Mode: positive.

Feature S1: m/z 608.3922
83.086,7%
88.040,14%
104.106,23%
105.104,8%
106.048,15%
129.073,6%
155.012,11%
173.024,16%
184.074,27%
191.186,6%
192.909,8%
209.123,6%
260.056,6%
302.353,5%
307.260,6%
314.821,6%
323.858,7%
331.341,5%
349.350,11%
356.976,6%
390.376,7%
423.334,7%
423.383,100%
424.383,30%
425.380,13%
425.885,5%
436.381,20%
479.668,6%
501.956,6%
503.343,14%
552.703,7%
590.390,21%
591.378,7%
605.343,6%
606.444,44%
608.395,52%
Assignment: Probably LPS 24:1, C30H58NO9P, as [M+H]+. Confidence 0.90. tR 669 s.
Assigned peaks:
- 83.086 C6H11+
- 88.040 C3H6NO2+
- 184.074 C5H15NO4P+
- 423.383 C27H51O3+ (C3H8NO6P lost)
- 436.381 C27H50NO3+ (C3H9O6P lost)
- 608.395 C30H59NO9P+ precursor

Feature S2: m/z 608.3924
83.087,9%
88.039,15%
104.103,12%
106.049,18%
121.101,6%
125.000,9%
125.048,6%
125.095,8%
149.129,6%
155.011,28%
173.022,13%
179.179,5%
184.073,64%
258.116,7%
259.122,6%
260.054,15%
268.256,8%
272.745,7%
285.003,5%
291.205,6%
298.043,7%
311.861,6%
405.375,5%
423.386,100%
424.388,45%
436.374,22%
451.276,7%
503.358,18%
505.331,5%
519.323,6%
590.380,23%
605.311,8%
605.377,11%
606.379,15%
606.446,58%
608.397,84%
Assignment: Probably LPS 24:1, C30H58NO9P, as [M+H]+. Confidence 0.80. tR 666 s.
Assigned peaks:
- 88.039 C3H6NO2+
- 121.101 C9H13+
- 125.000 C2H6O4P+
- 155.011 C3H8O5P+
- 173.022 C3H10O6P+
- 179.179 C13H23+
- 184.073 C5H15NO4P+
- 260.054 C6H15NO8P+
- 405.375 C27H49O2+
- 423.386 C27H51O3+ (C3H8NO6P lost)
- 505.331 C26H50O7P+ (C4H9NO2 lost)
- 608.397 C30H59NO9P+ precursor

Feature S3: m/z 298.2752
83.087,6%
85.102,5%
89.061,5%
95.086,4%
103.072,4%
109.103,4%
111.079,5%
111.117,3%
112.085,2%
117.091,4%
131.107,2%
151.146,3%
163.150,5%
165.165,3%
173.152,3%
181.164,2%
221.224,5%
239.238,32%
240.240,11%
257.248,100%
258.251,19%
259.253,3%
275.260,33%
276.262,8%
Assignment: Best ion formula, uncertain: C18H36NO2+. This ion alone may not settle the call. Confidence 0.54. tR 639 s.
Assigned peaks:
- 85.102 C6H13+
- 117.091 C6H13O2+ (C12H23N lost)
- 239.238 C16H31O+ (C2H5NO lost)
- 257.248 C16H33O2+ (C2H3N lost)

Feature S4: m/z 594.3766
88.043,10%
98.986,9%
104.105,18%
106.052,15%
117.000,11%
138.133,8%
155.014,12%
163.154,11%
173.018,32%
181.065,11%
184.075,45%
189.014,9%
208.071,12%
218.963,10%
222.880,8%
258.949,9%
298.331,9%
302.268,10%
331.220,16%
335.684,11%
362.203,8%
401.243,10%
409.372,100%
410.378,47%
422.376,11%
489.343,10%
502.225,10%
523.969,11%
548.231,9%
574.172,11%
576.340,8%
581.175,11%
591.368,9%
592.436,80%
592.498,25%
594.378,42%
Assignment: Best ion formula, uncertain: C29H57NO9P+. tR 635 s.

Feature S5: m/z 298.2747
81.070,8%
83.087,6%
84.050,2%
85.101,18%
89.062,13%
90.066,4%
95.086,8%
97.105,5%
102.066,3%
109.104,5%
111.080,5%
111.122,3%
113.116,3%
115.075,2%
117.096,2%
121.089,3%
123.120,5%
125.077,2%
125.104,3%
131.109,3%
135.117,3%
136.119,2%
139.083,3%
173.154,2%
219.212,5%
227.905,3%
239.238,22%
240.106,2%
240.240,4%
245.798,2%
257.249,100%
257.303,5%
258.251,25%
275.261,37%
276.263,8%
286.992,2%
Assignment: Best ion formula, uncertain: C18H36NO2+. This ion alone may not settle the call. Confidence 0.88. tR 637 s.
Assigned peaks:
- 81.070 C6H9+
- 85.101 C6H13+
- 95.086 C7H11+
- 111.080 C7H11O+ (C11H25NO lost)
- 239.238 C16H31O+ (C2H5NO lost)
- 257.249 C16H33O2+ (C2H3N lost)

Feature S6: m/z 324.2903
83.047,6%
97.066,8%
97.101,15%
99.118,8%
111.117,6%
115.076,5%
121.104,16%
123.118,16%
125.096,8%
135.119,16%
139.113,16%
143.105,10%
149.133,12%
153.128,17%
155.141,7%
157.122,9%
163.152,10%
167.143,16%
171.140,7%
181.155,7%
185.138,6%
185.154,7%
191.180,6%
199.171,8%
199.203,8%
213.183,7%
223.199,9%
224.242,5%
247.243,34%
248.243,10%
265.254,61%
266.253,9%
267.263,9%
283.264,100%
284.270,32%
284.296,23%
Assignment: Best ion formula, uncertain: C20H38NO2+. Confidence 0.64. tR 648 s.
Assigned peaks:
- 97.066 C6H9O+
- 97.101 C7H13+
- 99.118 C7H15+
- 111.117 C8H15+
- 115.076 C6H11O2+
- 123.118 C9H15+
- 125.096 C8H13O+ (C12H25NO lost)
- 139.113 C9H15O+ (C11H23NO lost)
- 149.133 C11H17+ (C9H21NO2 lost)
- 153.128 C10H17O+ (C10H21NO lost)
- 157.122 C9H17O2+ (C11H21N lost)
- 167.143 C11H19O+ (C9H19NO lost)
- 185.154 C11H21O2+ (C9H17N lost)
- 191.180 C14H23+ (C6H15NO2 lost)
- 247.243 C18H31+ (C2H7NO2 lost)
- 265.254 C18H33O+ (C2H5NO lost)
- 283.264 C18H35O2+ (C2H3N lost)

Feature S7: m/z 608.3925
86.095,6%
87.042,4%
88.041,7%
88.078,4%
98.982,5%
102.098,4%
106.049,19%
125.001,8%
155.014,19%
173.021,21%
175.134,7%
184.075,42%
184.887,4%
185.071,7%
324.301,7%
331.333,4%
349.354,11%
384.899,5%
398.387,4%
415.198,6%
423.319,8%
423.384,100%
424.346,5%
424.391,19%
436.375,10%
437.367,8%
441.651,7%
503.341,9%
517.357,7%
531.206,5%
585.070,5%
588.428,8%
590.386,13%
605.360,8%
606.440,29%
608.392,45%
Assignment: Probably LPS 24:1, C30H58NO9P, as [M+H]+. Confidence 0.89. tR 668 s.
Assigned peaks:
- 88.041 C3H6NO2+
- 106.049 C3H8NO3+
- 125.001 C2H6O4P+
- 173.021 C3H10O6P+
- 175.134 C9H19O3+
- 184.075 C5H15NO4P+
- 423.384 C27H51O3+ (C3H8NO6P lost)
- 608.392 C30H59NO9P+ precursor

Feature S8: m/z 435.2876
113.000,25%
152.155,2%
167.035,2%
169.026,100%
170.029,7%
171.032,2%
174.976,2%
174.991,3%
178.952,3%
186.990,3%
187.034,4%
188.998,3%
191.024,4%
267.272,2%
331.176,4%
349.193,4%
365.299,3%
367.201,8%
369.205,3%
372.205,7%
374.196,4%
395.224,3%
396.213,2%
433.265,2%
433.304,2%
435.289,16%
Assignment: Ion C22H44O6P+, likely [M+H]+ of C22H43O6P; structure open. This scan alone may not settle the call. Confidence 0.90. tR 640 s.
Ranked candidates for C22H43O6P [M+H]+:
- CCCCCCCCC=CCCCCCCC=COCC(O)COP(=O)(O)OC (in silico) (0.12)
- none of these (0.88)
Assigned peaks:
- 113.000 CH6O4P+
- 169.026 C4H10O5P+
- 435.289 C22H44O6P+ precursor

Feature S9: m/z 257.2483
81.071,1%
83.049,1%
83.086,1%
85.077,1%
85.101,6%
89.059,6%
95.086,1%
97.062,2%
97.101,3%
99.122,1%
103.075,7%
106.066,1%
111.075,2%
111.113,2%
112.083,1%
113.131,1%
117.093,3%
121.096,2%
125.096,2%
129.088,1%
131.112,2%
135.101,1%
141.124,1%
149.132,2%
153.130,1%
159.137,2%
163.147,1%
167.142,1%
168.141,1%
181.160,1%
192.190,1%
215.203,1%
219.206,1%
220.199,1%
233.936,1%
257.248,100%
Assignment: Composition C16H33O2+; not identified further. tR 637 s.

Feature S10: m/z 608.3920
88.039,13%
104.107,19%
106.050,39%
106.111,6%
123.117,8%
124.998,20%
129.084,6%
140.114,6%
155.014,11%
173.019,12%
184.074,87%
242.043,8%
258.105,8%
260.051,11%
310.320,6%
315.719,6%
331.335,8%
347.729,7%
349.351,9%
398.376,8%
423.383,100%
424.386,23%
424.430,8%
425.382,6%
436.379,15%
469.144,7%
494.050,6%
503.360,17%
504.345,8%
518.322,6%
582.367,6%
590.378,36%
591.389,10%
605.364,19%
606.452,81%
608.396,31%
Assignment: Probably LPS 24:1, C30H58NO9P, as [M+H]+. This scan alone may not settle the call. Confidence 0.83. tR 665 s.
Assigned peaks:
- 88.039 C3H6NO2+
- 104.107 C5H14NO+
- 106.050 C3H8NO3+
- 123.117 C9H15+
- 184.074 C5H15NO4P+
- 242.043 C6H13NO7P+
- 423.383 C27H51O3+ (C3H8NO6P lost)
- 436.379 C27H50NO3+ (C3H9O6P lost)
- 504.345 C26H51NO6P+ (C4H8O3 lost)
- 608.396 C30H59NO9P+ precursor

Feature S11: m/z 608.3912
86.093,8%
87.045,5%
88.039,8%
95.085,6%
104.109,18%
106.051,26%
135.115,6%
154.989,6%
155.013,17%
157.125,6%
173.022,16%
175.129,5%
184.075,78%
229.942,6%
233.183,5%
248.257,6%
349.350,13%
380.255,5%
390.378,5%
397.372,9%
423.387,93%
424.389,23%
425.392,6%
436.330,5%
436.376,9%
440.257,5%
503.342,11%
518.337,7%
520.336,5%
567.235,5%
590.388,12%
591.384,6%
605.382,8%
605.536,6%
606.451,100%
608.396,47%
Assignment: Composition C30H59NO9P+; not identified further. This scan alone may not settle the call. tR 664 s.

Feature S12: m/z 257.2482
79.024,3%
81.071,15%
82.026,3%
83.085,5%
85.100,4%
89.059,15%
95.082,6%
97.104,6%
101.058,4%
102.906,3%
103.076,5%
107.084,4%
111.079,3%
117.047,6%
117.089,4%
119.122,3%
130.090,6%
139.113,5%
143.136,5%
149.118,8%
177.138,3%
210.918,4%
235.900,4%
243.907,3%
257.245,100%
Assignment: Fragments with one fitting formula: 103.076 C5H11O2+, 83.085 C6H11+. tR 635 s.

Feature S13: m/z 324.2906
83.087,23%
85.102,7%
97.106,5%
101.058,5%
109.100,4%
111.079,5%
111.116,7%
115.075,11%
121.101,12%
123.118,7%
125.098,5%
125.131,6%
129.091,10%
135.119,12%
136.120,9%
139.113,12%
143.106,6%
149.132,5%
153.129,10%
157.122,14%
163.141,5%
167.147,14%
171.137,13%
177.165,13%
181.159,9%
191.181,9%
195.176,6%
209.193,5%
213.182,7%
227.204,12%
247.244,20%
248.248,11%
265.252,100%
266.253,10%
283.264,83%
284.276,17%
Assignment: Best ion formula, uncertain: C20H38NO2+. tR 649 s.

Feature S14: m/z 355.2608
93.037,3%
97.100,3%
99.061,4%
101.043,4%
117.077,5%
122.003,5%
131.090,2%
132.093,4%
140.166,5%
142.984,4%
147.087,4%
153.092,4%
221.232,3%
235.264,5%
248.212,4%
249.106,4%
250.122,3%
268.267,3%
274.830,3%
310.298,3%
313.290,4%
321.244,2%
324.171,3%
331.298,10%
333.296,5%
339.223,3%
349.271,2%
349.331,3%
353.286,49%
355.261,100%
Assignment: Best ion formula, uncertain: C22H36NaO2+. This ion alone may not settle the call. tR 650 s.

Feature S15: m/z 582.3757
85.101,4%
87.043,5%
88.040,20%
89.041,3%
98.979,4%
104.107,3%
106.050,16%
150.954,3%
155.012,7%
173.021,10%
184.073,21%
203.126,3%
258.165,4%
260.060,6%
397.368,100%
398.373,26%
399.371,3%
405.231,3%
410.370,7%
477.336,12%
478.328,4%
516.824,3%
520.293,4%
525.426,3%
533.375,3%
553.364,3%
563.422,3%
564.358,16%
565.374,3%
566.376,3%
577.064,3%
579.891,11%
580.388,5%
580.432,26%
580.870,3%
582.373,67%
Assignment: Fragments with one fitting formula: 106.050 C3H8NO3+, 88.040 C3H6NO2+. tR 668 s.

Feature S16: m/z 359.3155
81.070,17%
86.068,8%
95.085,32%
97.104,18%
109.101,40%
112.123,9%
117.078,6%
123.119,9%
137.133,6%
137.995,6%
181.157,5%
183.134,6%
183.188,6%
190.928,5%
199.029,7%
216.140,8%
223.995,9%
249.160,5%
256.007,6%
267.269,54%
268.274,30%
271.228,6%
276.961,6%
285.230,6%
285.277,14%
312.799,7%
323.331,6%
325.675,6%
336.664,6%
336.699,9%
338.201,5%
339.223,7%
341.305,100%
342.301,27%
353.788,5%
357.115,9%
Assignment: A weak lead: MG 18:0, C21H42O4, [M+H]+. Confidence 0.56. tR 654 s.
Assigned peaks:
- 81.070 C6H9+
- 95.085 C7H11+
- 109.101 C8H13+
- 137.133 C10H17+
- 267.269 C18H35O+ (C3H8O3 lost)
- 271.228 C16H31O3+ (C5H12O lost)
- 341.305 C21H41O3+ (H2O lost)

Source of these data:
Organism or sample type: Mus musculus
Instrument: Bruker impact HD (Q-TOF)
Preparation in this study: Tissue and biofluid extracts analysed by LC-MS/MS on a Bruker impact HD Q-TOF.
Material: colon
Treatment: saline (vehicle control)
Time: embryonic day 17.5
Data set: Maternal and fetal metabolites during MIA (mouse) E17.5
Keywords: Microbiome, pregnancy, fetomaternal
